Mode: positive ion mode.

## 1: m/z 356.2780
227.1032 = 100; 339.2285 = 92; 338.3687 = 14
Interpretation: Best ion formula, uncertain: C20H38NO4+. Much of the strong signal is not assigned to this ion. tR 387 s.

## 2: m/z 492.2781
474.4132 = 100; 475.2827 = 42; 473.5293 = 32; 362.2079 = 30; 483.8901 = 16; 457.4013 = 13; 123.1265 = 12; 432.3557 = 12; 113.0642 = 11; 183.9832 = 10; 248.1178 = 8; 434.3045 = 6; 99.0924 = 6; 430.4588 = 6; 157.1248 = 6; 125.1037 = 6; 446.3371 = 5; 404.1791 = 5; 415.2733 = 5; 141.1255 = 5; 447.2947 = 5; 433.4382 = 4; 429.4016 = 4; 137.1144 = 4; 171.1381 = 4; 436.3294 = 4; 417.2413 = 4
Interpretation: Composition C23H42NO10+; not identified further. A better scan would help confirm this. tR 387 s.

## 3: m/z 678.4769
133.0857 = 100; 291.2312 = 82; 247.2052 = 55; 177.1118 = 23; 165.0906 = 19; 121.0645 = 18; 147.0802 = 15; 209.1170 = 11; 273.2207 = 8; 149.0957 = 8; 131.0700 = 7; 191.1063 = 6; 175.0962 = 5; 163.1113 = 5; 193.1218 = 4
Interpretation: [M+NH4]+ of C35H64O11; a weak lead is CCCCCCCCCc1ccc(OCCOCCOCCOCCOCCOCCOCCOCCOCCOCCO)cc1 or something close to it. tR 389 s.
Structure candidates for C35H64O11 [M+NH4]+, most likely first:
- CCCCCCCCCc1ccc(OCCOCCOCCOCCOCCOCCOCCOCCOCCOCCO)cc1, p=34%
- CC(C)CC(C)CC(C)c1ccc(OCCOCCOCCOCCOCCOCCOCCOCCOCCOCCO)cc1, p=6%
- CCC(C)CCC(CC)c1ccc(OCCOCCOCCOCCOCCOCCOCCOCCOCCOCCO)cc1, p=6%
- CCCCCCC(C)(C)c1ccc(OCCOCCOCCOCCOCCOCCOCCOCCOCCOCCO)cc1, p=4%
- CC(C)CCCCCCc1ccc(OCCOCCOCCOCCOCCOCCOCCOCCOCCOCCO)cc1, p=3%
- something else, p=47%
Assigned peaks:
- 291.2312: C19H31O2+
- 273.2207: C19H29O+
- 247.2052: C17H27O+
- 209.1170: C12H17O3+
- 193.1218: C12H17O2+
- 191.1063: C12H15O2+
- 177.1118: C8H17O4+
- 175.0962: C8H15O4+
- 165.0906: C10H13O2+
- 163.1113: C11H15O+
- 149.0957: C10H13O+
- 147.0802: C10H11O+
- 133.0857: C6H13O3+
- 131.0700: C6H11O3+
- 121.0645: C8H9O+

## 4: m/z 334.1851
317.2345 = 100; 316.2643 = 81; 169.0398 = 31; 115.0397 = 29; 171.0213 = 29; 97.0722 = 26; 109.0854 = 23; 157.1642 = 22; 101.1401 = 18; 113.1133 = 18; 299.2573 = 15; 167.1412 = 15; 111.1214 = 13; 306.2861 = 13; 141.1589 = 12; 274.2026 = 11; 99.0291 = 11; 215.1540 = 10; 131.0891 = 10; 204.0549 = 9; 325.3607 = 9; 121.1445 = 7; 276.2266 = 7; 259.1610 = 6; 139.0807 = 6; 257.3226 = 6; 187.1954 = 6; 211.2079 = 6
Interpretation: Best ion formula, uncertain: C15H28NO7+. A better scan would help confirm this. tR 390 s.

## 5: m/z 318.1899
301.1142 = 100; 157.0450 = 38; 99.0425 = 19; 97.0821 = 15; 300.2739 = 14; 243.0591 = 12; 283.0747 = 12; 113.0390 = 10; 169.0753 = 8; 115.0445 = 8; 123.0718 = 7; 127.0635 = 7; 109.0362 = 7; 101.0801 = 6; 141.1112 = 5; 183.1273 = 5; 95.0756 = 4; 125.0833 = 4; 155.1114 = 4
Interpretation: Composition C15H28NO6+; not identified further. A better scan would help confirm this. Much of the strong signal is not assigned to this ion. tR 391 s.

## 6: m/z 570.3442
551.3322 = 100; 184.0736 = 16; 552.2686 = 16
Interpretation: Best ion formula, uncertain: C30H51NO7P+. What was isolated is the M+2 isotope of that ion. tR 395 s.

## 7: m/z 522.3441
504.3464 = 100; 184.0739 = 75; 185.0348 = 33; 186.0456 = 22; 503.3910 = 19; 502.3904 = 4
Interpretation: Best ion formula, uncertain: C26H51NO7P+. What was isolated is the M+2 isotope of that ion. tR 398 s.

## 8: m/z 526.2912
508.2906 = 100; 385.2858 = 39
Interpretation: Best ion formula, uncertain: C30H36N7O2+. A better scan would help confirm this. tR 404 s.

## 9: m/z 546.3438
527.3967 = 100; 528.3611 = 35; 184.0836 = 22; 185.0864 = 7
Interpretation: Best ion formula, uncertain: C28H51NO7P+. What was isolated is the M+2 isotope of that ion. tR 404 s.

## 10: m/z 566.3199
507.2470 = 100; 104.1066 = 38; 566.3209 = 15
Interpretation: Likely the lipid LPC 20:4 (C28H50NO7P, [M+Na]+). tR 404 s.
Assigned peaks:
- 566.3209: C28H50NNaO7P+ (precursor)
- 507.2470: C25H41NaO7P+ (loss of C3H9N)
- 104.1066: C5H14NO+

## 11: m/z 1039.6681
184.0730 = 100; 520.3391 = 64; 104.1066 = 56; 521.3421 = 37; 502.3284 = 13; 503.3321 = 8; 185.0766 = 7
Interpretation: Best ion formula, uncertain: C52H101N2O14P2+. tR 412 s.
Assigned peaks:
- 184.0730: C5H15NO4P+
- 104.1066: C5H14NO+

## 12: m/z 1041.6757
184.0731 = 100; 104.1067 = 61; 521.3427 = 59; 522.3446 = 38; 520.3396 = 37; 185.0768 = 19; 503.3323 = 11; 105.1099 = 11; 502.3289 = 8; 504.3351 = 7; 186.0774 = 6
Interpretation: Best ion formula, uncertain: C52H101N2O14P2+. What was isolated is the M+2 isotope of that ion. tR 412 s.

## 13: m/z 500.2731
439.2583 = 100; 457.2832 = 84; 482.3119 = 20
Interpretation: Composition C23H44NNaO7P+; not identified further. A better scan would help confirm this. tR 426 s.

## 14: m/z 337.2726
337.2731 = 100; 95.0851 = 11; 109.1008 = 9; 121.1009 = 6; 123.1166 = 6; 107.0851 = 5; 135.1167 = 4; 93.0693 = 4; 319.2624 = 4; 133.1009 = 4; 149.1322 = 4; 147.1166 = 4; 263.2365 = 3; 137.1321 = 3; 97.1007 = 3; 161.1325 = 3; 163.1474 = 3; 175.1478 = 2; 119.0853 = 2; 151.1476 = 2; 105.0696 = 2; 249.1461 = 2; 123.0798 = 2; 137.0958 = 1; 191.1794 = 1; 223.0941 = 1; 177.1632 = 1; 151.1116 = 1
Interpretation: A weak lead: MG 18:2, C21H38O4, [M+H-H2O]+. tR 428 s.
Assigned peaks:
- 337.2731: C21H37O3+ (precursor)
- 319.2624: C21H35O2+ (loss of H2O)
- 263.2365: C18H31O+ (loss of C3H6O2)
- 191.1794: C14H23+ (loss of C7H14O3)
- 177.1632: C13H21+ (loss of C8H16O3)
- 175.1478: C13H19+ (loss of C8H18O3)
- 163.1474: C12H19+ (loss of C9H18O3)
- 161.1325: C12H17+ (loss of C9H20O3)
- 151.1476: C11H19+ (loss of C10H18O3)
- 151.1116: C10H15O+ (loss of C11H22O2)
- 149.1322: C11H17+ (loss of C10H20O3)
- 147.1166: C11H15+ (loss of C10H22O3)
- 137.1321: C10H17+
- 137.0958: C9H13O+
- 135.1167: C10H15+
- 133.1009: C10H13+
- 123.1166: C9H15+
- 123.0798: C8H11O+
- 121.1009: C9H13+
- 119.0853: C9H11+
- 109.1008: C8H13+
- 107.0851: C8H11+
- 105.0696: C8H9+
- 97.1007: C7H13+
- 95.0851: C7H11+
- 93.0693: C7H9+

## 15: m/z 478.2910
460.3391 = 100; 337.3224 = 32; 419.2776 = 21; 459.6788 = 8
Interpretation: Composition C23H45NO7P+; not identified further. A better scan would help confirm this. tR 434 s.

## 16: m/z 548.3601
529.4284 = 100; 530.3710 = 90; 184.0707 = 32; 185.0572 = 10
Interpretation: Composition C28H53NO7P+; not identified further. What was isolated is the M+2 isotope of that ion. tR 439 s.

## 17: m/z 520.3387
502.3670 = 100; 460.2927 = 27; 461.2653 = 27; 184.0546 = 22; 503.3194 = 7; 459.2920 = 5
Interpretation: Best ion formula, uncertain: C26H51NO7P+. A better scan would help confirm this. Much of the strong signal is not assigned to this ion. tR 441 s.

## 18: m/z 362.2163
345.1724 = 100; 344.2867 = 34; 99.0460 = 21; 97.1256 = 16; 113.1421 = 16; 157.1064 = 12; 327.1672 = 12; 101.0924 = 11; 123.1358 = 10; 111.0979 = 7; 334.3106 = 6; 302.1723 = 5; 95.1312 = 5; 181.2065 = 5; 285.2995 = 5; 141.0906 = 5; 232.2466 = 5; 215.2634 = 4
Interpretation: Composition C17H32NO7+; not identified further. A better scan would help confirm this. tR 444 s.

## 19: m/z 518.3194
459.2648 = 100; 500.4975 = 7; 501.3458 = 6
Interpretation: Composition C24H50NNaO7P+; not identified further. A better scan would help confirm this. Much of the strong signal is not assigned to this ion. tR 447 s.

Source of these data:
Source: Homo sapiens
Acquired on: LTQ Velos ETD
Study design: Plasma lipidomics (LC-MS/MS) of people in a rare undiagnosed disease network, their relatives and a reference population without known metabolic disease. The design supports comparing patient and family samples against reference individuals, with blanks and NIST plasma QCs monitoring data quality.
Sample metadata: clinical group: reference population, no known metabolic disease; method: LC-MS/MS lipidomics positive mode; material: blood plasma
Project: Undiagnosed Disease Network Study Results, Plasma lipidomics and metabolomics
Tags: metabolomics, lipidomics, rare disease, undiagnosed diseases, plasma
